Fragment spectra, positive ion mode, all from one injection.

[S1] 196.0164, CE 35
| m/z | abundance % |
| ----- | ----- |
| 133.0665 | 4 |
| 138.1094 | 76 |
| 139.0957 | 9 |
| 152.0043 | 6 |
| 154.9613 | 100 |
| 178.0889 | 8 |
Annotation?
Reads as inorganic or metal-containing ion. This scan alone may not settle the call. RT = 5.8 min

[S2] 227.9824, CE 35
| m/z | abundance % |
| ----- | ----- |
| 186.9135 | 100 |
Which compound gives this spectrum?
Reads as inorganic or metal-containing ion. RT = 5.8 min

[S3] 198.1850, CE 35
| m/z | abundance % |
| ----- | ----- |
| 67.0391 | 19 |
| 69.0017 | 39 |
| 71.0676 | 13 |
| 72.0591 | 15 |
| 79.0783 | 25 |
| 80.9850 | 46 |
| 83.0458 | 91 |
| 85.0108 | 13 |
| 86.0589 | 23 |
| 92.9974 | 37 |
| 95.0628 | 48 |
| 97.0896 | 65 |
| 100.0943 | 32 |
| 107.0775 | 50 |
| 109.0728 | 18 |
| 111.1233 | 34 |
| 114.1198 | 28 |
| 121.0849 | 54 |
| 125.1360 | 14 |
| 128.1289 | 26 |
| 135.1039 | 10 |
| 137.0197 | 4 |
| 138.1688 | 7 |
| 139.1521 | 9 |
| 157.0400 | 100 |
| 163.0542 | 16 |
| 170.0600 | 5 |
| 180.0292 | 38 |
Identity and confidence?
Ion formula probably C12H24NO+. Some main peaks are unassigned, so the spectrum may be mixed. RT = 5.8 min

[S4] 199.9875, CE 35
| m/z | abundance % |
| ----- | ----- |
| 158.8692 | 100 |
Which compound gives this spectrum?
Reads as inorganic or metal-containing ion. This scan alone may not settle the call. RT = 5.9 min

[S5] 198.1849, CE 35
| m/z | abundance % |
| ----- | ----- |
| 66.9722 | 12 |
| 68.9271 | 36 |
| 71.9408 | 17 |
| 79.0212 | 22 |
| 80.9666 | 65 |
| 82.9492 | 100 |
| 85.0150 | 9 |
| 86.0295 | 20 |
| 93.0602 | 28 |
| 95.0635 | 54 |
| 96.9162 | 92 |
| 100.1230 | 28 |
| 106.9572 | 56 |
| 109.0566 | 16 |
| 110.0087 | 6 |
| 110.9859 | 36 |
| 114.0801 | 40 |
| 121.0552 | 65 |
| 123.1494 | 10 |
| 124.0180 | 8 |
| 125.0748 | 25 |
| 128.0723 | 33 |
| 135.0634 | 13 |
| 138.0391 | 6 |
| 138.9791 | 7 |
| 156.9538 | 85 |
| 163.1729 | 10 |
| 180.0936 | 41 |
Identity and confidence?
Ion formula probably C12H24NO+. Some main peaks are unassigned, so the spectrum may be mixed. RT = 5.9 min

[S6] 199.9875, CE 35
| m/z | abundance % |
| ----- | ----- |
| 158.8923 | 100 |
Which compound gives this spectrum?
Reads as inorganic or metal-containing ion. This scan alone may not settle the call. The spectrum may be mixed. RT = 5.9 min

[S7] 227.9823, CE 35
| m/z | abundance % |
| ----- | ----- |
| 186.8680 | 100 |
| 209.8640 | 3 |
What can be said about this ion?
Reads as inorganic or metal-containing ion. This scan alone may not settle the call. RT = 5.9 min

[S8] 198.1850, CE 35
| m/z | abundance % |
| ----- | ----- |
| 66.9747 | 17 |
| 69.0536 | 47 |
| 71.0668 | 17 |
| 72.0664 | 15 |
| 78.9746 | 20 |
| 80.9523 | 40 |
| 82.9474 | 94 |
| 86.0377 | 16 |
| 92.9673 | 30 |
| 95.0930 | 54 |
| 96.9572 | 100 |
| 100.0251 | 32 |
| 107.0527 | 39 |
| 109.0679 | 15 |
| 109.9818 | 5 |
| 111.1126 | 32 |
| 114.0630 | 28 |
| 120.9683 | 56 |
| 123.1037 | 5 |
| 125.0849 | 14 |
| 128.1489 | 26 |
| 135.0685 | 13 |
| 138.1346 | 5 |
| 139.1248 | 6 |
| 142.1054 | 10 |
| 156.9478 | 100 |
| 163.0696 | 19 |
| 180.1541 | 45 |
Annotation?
Ion formula probably C12H24NO+. Some main peaks are unassigned, so the spectrum may be mixed. RT = 5.9 min

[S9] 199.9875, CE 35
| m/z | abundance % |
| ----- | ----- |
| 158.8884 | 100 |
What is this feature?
Reads as inorganic or metal-containing ion. This scan alone may not settle the call. RT = 5.9 min

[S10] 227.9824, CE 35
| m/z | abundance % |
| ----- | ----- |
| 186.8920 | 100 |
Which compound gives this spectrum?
Reads as inorganic or metal-containing ion. RT = 5.9 min

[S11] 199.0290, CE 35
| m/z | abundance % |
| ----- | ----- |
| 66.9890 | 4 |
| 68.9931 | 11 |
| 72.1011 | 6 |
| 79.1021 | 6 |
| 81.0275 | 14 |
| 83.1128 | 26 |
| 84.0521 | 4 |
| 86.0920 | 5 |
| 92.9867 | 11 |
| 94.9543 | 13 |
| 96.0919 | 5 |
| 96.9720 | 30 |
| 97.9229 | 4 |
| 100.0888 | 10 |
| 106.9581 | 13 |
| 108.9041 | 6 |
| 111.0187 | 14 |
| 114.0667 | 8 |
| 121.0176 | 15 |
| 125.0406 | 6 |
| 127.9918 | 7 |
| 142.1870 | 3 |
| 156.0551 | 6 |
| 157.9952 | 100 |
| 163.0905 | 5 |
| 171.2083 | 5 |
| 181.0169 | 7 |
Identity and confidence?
Low-mass fragments fit 111.0187 C4H3N2O2+. RT = 6.0 min

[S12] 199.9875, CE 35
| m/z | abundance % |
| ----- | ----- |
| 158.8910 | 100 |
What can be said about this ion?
Reads as inorganic or metal-containing ion. This scan alone may not settle the call. RT = 6.0 min

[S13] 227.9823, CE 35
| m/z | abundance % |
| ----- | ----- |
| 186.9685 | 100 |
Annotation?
Reads as inorganic or metal-containing ion. This scan alone may not settle the call. RT = 6.0 min

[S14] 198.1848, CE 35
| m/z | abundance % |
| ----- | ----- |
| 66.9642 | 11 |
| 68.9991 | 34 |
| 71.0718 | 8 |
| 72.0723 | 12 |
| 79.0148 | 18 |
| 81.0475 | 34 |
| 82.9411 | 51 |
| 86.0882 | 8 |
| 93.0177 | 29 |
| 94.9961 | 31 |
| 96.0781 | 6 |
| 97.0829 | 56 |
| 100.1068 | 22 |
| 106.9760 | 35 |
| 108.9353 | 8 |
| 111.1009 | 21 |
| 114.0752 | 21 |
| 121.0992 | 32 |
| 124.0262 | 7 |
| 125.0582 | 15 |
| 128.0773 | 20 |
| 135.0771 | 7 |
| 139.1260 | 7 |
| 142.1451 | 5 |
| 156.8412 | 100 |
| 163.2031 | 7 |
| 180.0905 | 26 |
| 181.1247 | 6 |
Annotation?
Ion formula probably C12H24NO+. This scan alone may not settle the call. Some main peaks are unassigned, so the spectrum may be mixed. RT = 6.0 min

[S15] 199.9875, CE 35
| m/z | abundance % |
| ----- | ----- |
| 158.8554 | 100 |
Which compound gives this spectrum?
Reads as inorganic or metal-containing ion. This scan alone may not settle the call. The spectrum may be mixed. RT = 6.0 min

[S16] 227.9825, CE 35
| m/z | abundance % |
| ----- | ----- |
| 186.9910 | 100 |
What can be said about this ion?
Reads as inorganic or metal-containing ion. This scan alone may not settle the call. RT = 6.0 min

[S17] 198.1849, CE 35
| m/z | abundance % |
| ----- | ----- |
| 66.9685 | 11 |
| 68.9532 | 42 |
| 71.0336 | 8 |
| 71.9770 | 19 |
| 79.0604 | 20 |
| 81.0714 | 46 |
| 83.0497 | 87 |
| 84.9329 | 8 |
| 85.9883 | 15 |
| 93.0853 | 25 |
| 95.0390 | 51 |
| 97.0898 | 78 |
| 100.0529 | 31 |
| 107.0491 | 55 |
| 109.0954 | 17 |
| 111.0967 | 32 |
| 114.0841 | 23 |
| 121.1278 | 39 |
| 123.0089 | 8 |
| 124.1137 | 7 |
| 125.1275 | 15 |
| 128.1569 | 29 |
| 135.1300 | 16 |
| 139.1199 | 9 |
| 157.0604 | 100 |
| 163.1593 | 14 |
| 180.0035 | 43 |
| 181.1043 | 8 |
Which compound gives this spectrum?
Ion formula probably C12H24NO+. Some main peaks are unassigned, so the spectrum may be mixed. RT = 6.0 min

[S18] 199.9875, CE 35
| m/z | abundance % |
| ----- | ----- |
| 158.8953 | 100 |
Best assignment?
Reads as inorganic or metal-containing ion. This scan alone may not settle the call. RT = 6.1 min

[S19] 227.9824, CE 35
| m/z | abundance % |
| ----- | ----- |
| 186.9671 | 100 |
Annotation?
Reads as inorganic or metal-containing ion. This scan alone may not settle the call. RT = 6.1 min

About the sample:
Listed for the study as a whole: Petroselinum crispum, blank sample
Mass spectrometer: LTQ-FT (Thermo Fisher Scientific)
Run details: treatment: cultivation shelf grown, 15N labeled; organism: Petroselinum crispum; cultivar: Paramount; tissue: root
Data set: LC-MS analysis of parsley
